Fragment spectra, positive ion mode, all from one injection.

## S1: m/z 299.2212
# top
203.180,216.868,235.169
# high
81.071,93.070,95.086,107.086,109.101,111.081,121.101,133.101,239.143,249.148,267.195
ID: Ion C17H31O4+, likely [M+H]+ of C17H30O4; structure open. Confidence 0.83. Retention 9.3 min.
Assigned peaks: 267.195 C16H27O3+ (loss of CH4O); 235.169 C15H23O2+ (loss of C2H8O2); 203.180 C15H23+ (loss of C2H8O4); 133.101 C10H13+; 121.101 C9H13+; 111.081 C7H11O+; 109.101 C8H13+; 107.086 C8H11+; 95.086 C7H11+; 93.070 C7H9+; 81.071 C6H9+

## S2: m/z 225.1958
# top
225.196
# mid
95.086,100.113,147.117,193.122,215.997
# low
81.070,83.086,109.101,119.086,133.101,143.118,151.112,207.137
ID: [M+H]+ of C13H24N2O; best candidate, uncertain: Dicyclohexylurea, O=C(NC1CCCCC1)NC1CCCCC1. Confidence 0.68. Retention 9.3 min.
Assigned peaks: 225.196 precursor; 151.112 C10H15O+ (loss of C3H10N2); 147.117 C11H15+ (loss of C2H10N2O); 143.118 C7H15N2O+ (loss of C6H10); 133.101 C10H13+ (loss of C3H12N2O); 119.086 C9H11+; 109.101 C8H13+; 100.113 C6H14N+; 95.086 C7H11+; 83.086 C6H11+; 81.070 C6H9+
Chance of each structure for C13H24N2O [M+H]+: Dicyclohexylurea, O=C(NC1CCCCC1)NC1CCCCC1: 68%; none of these: 32%

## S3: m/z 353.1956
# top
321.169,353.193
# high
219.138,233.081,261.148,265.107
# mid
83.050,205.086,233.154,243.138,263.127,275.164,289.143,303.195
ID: Losses from the precursor: CH4O to 321.169. By mass alone: 83.050 C5H7O+. Formula: undetermined. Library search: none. Retention 9.3 min.

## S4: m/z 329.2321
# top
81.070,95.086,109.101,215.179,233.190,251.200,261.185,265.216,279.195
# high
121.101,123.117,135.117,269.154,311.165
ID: Ion C18H33O5+, likely [M+H]+ of C18H32O5; structure open. Confidence 0.83. Retention 9.4 min.
Assigned peaks: 279.195 C17H27O3+ (loss of CH6O2); 265.216 C17H29O2+ (loss of CH2O2 + H2O); 261.185 C17H25O2+ (loss of CH8O3); 251.200 C16H27O2+ (loss of C2H6O3); 233.190 C16H25O+ (loss of C2H8O4); 215.179 C16H23+; 135.117 C10H15+; 123.117 C9H15+; 121.101 C9H13+; 109.101 C8H13+; 95.086 C7H11+; 81.070 C6H9+

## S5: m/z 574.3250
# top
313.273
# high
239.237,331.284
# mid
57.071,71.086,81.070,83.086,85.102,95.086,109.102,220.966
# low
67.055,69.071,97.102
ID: Tentatively the lipid SQMG 16:0 (C25H48O11S, [M+NH4]+). Confidence 0.57. Retention 9.4 min.
Assigned peaks: 331.284 C19H39O4+; 313.273 C19H37O3+; 239.237 C16H31O+; 109.102 C8H13+; 97.102 C7H13+; 95.086 C7H11+; 85.102 C6H13+; 83.086 C6H11+; 81.070 C6H9+; 71.086 C5H11+; 69.071 C5H9+; 67.055 C5H7+; 57.071 C4H9+

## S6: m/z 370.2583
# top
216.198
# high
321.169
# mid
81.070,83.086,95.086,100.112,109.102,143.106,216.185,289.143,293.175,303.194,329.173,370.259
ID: Best ion formula, uncertain: C20H36NO5+. Retention 9.5 min.

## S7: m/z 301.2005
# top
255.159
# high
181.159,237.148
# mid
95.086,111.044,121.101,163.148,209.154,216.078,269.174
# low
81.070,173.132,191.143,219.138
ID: Ion C16H29O5+, likely [M+H]+ of C16H28O5; structure open. Confidence 0.88. Retention 9.5 min.
Assigned peaks: 269.174 C15H25O4+ (loss of CH4O); 255.159 C14H23O4+ (loss of C2H6O); 237.148 C14H21O3+ (loss of C2H8O2); 219.138 C14H19O2+ (loss of C2H10O3); 209.154 C13H21O2+ (loss of C3H8O3); 191.143 C13H19O+; 181.159 C12H21O+; 173.132 C13H17+; 163.148 C12H19+; 121.101 C9H13+; 111.044 C6H7O2+; 95.086 C7H11+; 81.070 C6H9+

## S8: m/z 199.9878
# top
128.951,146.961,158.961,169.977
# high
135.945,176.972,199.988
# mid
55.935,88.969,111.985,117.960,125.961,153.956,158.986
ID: Likely inorganic or metal-containing ion. Confidence 0.80. Retention 9.6 min.

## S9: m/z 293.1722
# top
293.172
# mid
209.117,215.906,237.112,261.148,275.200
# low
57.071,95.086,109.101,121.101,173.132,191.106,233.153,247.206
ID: Ion C15H26NaO4+, likely [M+Na]+ of C15H26O4; structure open. This scan alone may not settle the call. Confidence 0.77. Retention 9.6 min.
Assigned peaks: 293.172 precursor; 233.153 C15H21O2+ (loss of H5NaO2); 209.117 C12H17O3+ (loss of C3H9NaO); 191.106 C12H15O2+; 173.132 C13H17+; 121.101 C9H13+; 109.101 C8H13+; 95.086 C7H11+; 57.071 C4H9+

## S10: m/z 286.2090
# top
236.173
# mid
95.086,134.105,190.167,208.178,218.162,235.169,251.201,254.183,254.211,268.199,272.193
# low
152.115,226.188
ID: Losses from the precursor: H2O to 268.199, CH4O to 254.183. Formula: undetermined. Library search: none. Retention 9.6 min.

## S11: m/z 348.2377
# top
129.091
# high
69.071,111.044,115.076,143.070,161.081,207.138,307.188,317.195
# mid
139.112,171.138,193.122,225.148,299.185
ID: Ion C17H34NO6+, likely [M+NH4]+ of C17H30O6; structure open. Confidence 0.79. Retention 9.7 min.
Assigned peaks: 171.138 C10H19O2+; 161.081 C7H13O4+; 143.070 C7H11O3+; 139.112 C9H15O+; 129.091 C7H13O2+; 115.076 C6H11O2+; 111.044 C6H7O2+; 69.071 C5H9+

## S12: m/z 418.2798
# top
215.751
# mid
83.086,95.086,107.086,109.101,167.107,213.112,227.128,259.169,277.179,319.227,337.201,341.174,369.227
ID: Ion C21H40NO7+, likely [M+NH4]+ of C21H36O7; structure open. This scan alone may not settle the call. Confidence 0.91. Retention 9.8 min.
Assigned peaks: 369.227 C20H33O6+ (loss of CH7NO); 337.201 C19H29O5+ (loss of C2H11NO2); 319.227 C20H31O3+ (loss of CH9NO4); 227.128 C12H19O4+; 213.112 C11H17O4+; 167.107 C10H15O2+; 109.101 C8H13+; 107.086 C8H11+; 95.086 C7H11+; 83.086 C6H11+

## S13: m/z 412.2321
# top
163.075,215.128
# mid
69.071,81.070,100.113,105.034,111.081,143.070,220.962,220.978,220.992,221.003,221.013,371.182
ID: Ion C21H34NO7+, likely [M+NH4]+ of C21H30O7; structure open. This scan alone may not settle the call. Confidence 0.78. Retention 9.8 min.
Assigned peaks: 215.128 C11H19O4+; 163.075 C10H11O2+; 143.070 C7H11O3+; 111.081 C7H11O+; 105.034 C7H5O+; 81.070 C6H9+; 69.071 C5H9+

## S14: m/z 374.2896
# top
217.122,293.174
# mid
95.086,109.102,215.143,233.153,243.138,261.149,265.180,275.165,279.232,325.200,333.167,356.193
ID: The ion is C20H40NO5+. This scan alone may not settle the call. Much of the strong signal is not assigned to this ion. Retention 9.8 min.

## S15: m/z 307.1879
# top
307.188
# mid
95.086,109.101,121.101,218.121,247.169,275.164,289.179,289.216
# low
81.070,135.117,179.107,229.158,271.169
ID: Losses from the precursor: H2O to 289.179. By mass alone: 135.117 C10H15+, 121.101 C9H13+, 109.101 C8H13+, 95.086 C7H11+, 81.070 C6H9+. Formula: undetermined. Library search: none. Retention 9.8 min.

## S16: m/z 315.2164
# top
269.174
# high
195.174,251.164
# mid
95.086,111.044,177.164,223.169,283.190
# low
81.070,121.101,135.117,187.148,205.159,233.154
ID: Ion C17H31O5+, likely [M+H]+ of C17H30O5; structure open. Confidence 0.87. Retention 9.9 min.
Assigned peaks: 269.174 C15H25O4+ (loss of C2H6O); 251.164 C15H23O3+ (loss of C2H8O2); 233.154 C15H21O2+ (loss of C2H10O3); 223.169 C14H23O2+ (loss of C3H8O3); 205.159 C14H21O+; 195.174 C13H23O+; 187.148 C14H19+; 177.164 C13H21+; 121.101 C9H13+; 111.044 C6H7O2+; 95.086 C7H11+; 81.070 C6H9+

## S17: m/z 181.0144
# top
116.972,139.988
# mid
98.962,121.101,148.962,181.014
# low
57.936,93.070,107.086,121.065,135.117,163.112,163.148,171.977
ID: Likely inorganic or metal-containing ion. Confidence 0.80. Retention 9.9 min.

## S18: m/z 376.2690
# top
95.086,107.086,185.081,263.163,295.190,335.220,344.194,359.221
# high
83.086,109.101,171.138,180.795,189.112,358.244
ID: The ion is C19H38NO6+. This scan alone may not settle the call. Retention 9.9 min.

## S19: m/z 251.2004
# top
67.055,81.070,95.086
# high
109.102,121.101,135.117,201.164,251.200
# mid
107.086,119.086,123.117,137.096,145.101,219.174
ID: Tentatively the lipid FA 15:3 methyl ester (C16H26O2, [M+H]+). Confidence 0.60. Retention 9.9 min.
Assigned peaks: 251.200 precursor; 219.174 C15H23O+ (loss of CH4O); 201.164 C15H21+ (loss of CH6O2); 137.096 C9H13O+; 135.117 C10H15+; 123.117 C9H15+; 121.101 C9H13+; 119.086 C9H11+; 109.102 C8H13+; 107.086 C8H11+; 95.086 C7H11+; 81.070 C6H9+; 67.055 C5H7+

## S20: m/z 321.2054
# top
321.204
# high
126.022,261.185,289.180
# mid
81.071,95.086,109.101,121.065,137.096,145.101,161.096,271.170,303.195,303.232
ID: Losses from the precursor: H2O to 303.195, CH4O to 289.180, C2H4O2 to 261.185. By mass alone: 161.096 C11H13O+, 145.101 C11H13+, 137.096 C9H13O+, 121.065 C8H9O+, 109.101 C8H13+, 95.086 C7H11+, 81.071 C6H9+. Formula: undetermined. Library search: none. Retention 9.9 min.

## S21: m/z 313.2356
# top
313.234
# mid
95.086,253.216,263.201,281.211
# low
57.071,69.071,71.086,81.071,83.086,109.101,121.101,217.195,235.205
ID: Losses from the precursor: CH4O to 281.211, C2H4O2 to 253.216. By mass alone: 109.101 C8H13+, 95.086 C7H11+, 83.086 C6H11+, 81.071 C6H9+, 69.071 C5H9+. Formula: undetermined. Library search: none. Retention 9.9 min.

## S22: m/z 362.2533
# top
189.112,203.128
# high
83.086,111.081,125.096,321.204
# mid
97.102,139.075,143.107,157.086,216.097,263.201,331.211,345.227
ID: Ion C18H36NO6+, likely [M+NH4]+ of C18H32O6; structure open. Class: Fatty Acyls. Confidence 0.75. Retention 10.0 min.
Assigned peaks: 345.227 C18H33O6+ (loss of NH3); 331.211 C17H31O6+ (loss of CH5N); 263.201 C17H27O2+ (loss of CH9NO4); 203.128 C10H19O4+; 189.112 C9H17O4+; 157.086 C8H13O3+; 143.107 C8H15O2+; 139.075 C8H11O2+; 125.096 C8H13O+; 111.081 C7H11O+; 97.102 C7H13+; 83.086 C6H11+

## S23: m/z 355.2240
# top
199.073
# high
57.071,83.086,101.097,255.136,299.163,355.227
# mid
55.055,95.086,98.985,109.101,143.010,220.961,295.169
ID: Ion C16H36O6P+, likely [M+H]+ of C16H35O6P; structure open. This scan alone may not settle the call. Confidence 0.84. Retention 10.0 min.
Assigned peaks: 355.227 precursor; 299.163 C12H28O6P+ (loss of C4H8); 255.136 C10H24O5P+; 199.073 C6H16O5P+; 143.010 C2H8O5P+; 109.101 C8H13+; 101.097 C6H13O+; 98.985 H4O4P+; 95.086 C7H11+; 83.086 C6H11+; 57.071 C4H9+; 55.055 C4H7+
Chance of each structure for C16H35O6P [M+H]+: CCCCOCCOP(=O)(OCCCC)OCCOCCCC (in silico): 17%; none of these: 83%

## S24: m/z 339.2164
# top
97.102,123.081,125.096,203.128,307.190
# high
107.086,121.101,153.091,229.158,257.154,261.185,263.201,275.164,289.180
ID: Ion C19H31O5+, likely [M+H]+ of C19H30O5; structure open. Confidence 0.85. Retention 10.0 min.
Assigned peaks: 289.180 C18H25O3+ (loss of CH6O2); 275.164 C17H23O3+ (loss of C2H8O2); 263.201 C17H27O2+ (loss of C2H4O3); 261.185 C17H25O2+ (loss of C2H6O3); 257.154 C17H21O2+ (loss of C2H10O3); 229.158 C16H21O+; 203.128 C10H19O4+; 153.091 C9H13O2+; 125.096 C8H13O+; 123.081 C8H11O+; 121.101 C9H13+; 107.086 C8H11+; 97.102 C7H13+

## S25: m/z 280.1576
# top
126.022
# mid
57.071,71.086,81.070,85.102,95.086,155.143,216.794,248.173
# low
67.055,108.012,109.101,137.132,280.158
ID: Ion C12H26NO4S+, likely [M+H]+ of C12H25NO4S; structure open. Class: Fatty Acyls. Confidence 0.98. Retention 10.0 min.
Assigned peaks: 280.158 precursor; 155.143 C10H19O+; 126.022 C2H8NO3S+; 95.086 C7H11+; 85.102 C6H13+; 81.070 C6H9+; 71.086 C5H11+; 57.071 C4H9+
Chance of each structure for C12H25NO4S [M+H]+: Tau-C10:0, CCCCCCCCCC(=O)NCCS(=O)(=O)O: 30%; none of these: 70%

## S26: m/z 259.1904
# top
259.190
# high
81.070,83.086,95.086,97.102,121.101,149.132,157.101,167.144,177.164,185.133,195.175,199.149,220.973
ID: Tentatively Tetradecanedioic acid, O=C(O)CCCCCCCCCCCCC(=O)O or a related isomer (C14H26O4, [M+H]+). Confidence 0.66. Retention 10.0 min.
Assigned peaks: 259.190 precursor; 195.175 C13H23O+ (loss of CH2O2 + H2O); 177.164 C13H21+ (loss of CH6O4); 167.144 C11H19O+ (loss of C3H8O3); 157.101 C12H13+; 149.132 C11H17+; 121.101 C9H13+; 97.102 C7H13+; 95.086 C7H11+; 83.086 C6H11+; 81.070 C6H9+
Chance of each structure for C14H26O4 [M+H]+: Tetradecanedioic acid, O=C(O)CCCCCCCCCCCCC(=O)O: 25%; none of these: 75%

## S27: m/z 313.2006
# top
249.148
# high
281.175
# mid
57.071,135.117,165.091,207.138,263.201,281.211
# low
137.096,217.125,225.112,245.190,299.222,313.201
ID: Ion C17H29O5+, likely [M+H]+ of C17H28O5; structure open. Confidence 0.87. Retention 10.1 min.
Assigned peaks: 313.201 precursor; 281.175 C16H25O4+ (loss of CH4O); 249.148 C15H21O3+ (loss of C2H8O2); 207.138 C13H19O2+; 165.091 C10H13O2+; 135.117 C10H15+; 57.071 C4H9+

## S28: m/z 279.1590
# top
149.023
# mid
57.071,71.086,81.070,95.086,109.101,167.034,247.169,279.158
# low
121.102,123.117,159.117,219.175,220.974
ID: Ion C16H23O4+, likely [M+H]+ of C16H22O4; structure open. Class: Benzene and substituted derivatives. Confidence 1.00. Retention 10.1 min.
Assigned peaks: 279.158 precursor; 167.034 C8H7O4+; 149.023 C8H5O3+; 123.117 C9H15+; 121.102 C9H13+; 109.101 C8H13+; 95.086 C7H11+; 81.070 C6H9+; 71.086 C5H11+; 57.071 C4H9+
Chance of each structure for C16H22O4 [M+H]+: MEHP, CCCCC(CC)COC(=O)c1ccccc1C(=O)O: 16%; Dibutyl phthalate, CCCCOC(=O)c1ccccc1C(=O)OCCCC: 9%; Octyl hydrogen phthalate, CCCCCCCCOC(=O)c1ccccc1C(=O)O: 8%; 2-octan-2-yloxycarbonylbenzoic acid, CCCCCCC(C)OC(=O)c1ccccc1C(=O)O: 4%; none of these: 63%

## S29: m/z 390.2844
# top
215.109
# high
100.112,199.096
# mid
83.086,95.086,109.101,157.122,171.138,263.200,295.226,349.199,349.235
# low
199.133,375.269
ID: The ion is C20H40NO6+. This scan alone may not settle the call. Retention 10.1 min.

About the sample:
Source given for the study: environmental samples
Study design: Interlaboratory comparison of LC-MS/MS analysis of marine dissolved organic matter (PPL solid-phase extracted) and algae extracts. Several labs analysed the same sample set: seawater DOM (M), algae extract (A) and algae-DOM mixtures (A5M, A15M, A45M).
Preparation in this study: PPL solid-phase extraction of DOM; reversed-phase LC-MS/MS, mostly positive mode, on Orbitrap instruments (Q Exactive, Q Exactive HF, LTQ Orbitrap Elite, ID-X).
Sample: method: laboratory 8; extract: PPL solid-phase extraction; material: marine dissolved organic matter, PPL extract
Dataset: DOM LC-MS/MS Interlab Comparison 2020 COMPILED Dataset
